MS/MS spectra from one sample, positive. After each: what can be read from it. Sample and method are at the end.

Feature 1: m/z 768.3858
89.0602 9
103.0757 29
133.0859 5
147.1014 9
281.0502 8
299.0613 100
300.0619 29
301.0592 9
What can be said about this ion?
Reads as siloxane background ion. Retention 7.6 min.

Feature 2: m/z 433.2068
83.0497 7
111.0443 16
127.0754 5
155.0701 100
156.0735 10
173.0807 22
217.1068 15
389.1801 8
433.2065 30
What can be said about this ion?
[M+H]+ of C20H32O10; best candidate, uncertain: 1,4,7,14,17,20-hexaoxacyclohexacosane-8,13,21,26-tetrone, O=C1CCCCC(=O)OCCOCCOC(=O)CCCCC(=O)OCCOCCO1. Retention 7.6 min.
Structure candidates for C20H32O10 [M+H]+, most likely first: 1,4,7,14,17,20-hexaoxacyclohexacosane-8,13,21,26-tetrone, O=C1CCCCC(=O)OCCOCCOC(=O)CCCCC(=O)OCCOCCO1, p=0.67; none of these, p=0.33
Assigned peaks: 433.2065 C20H33O10+ precursor; 389.1801 C18H29O9+ (C2H4O lost); 217.1068 C10H17O5+; 127.0754 C7H11O2+; 111.0443 C6H7O2+; 83.0497 C5H7O+

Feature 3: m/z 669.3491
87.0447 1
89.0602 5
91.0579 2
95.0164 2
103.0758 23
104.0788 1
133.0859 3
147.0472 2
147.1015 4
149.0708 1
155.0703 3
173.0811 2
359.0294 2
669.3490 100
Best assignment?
Ion formula probably C29H58KO14+. Retention 7.6 min.
Structure candidates for C29H58O14 [M+K]+, most likely first: COCCOCCOCCOCCOCCOCCOCCOCCOCCOCCOCCOCC(=O)OC(C)(C)C, p=0.07; C=COCCOCCOCCOCCOCCOCCOCCOCCOCCOCCOCCOCCOCCOC, p=0.07; COCCOCCOCCOCCOCCOCCOCCOCCOCCOCCOCCOCCOC(=O)C(C)C, p=0.03; none of these, p=0.83
Assigned peaks: 669.3490 C29H58KO14+ precursor; 147.1015 C7H15O3+; 133.0859 C6H13O3+; 103.0758 C5H11O2+; 89.0602 C4H9O2+; 87.0447 C4H7O2+

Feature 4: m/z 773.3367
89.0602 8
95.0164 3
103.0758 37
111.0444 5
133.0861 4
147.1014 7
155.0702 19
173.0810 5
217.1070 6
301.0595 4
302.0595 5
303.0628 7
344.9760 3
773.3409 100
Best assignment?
Low-mass fragments fit 89.0602 C4H9O2+. Possible markers: 89.0602 (polyethylene glycol unit). Retention 7.6 min.

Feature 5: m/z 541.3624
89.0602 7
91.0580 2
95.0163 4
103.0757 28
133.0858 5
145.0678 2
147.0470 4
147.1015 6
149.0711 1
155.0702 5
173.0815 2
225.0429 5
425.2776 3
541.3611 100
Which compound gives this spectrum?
Ion formula probably C26H53O11+. The call may need more than this one scan. Retention 7.7 min.
Assigned peaks: 541.3611 C26H53O11+ precursor; 425.2776 C20H41O9+; 147.1015 C7H15O3+; 133.0858 C6H13O3+; 103.0757 C5H11O2+; 89.0602 C4H9O2+

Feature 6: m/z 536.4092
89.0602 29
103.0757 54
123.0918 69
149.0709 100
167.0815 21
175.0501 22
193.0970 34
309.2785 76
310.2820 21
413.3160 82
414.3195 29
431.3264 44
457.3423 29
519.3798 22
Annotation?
Low-mass fragments fit 89.0602 C4H9O2+. Possible markers: 89.0602 (polyethylene glycol unit). Ranked ion formulas (unconfirmed): C30H54N3O5+ 0.26. Retention 7.7 min.

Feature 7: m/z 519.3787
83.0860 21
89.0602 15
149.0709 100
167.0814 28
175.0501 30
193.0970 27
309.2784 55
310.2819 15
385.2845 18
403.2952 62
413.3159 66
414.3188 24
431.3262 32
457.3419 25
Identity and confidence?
Low-mass fragments fit 89.0602 C4H9O2+, 83.0860 C6H11+. Ranked ion formulas (unconfirmed): C30H51N2O5+ 0.31. Retention 7.7 min.

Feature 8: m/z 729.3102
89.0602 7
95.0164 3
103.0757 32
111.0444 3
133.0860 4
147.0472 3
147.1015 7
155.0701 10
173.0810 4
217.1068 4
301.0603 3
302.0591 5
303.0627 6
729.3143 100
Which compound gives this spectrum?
Low-mass fragments fit 89.0602 C4H9O2+. Possible markers: 89.0602 (polyethylene glycol unit). Retention 7.7 min.

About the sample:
Organism: Homo sapiens
Acquired on: Q Exactive
Study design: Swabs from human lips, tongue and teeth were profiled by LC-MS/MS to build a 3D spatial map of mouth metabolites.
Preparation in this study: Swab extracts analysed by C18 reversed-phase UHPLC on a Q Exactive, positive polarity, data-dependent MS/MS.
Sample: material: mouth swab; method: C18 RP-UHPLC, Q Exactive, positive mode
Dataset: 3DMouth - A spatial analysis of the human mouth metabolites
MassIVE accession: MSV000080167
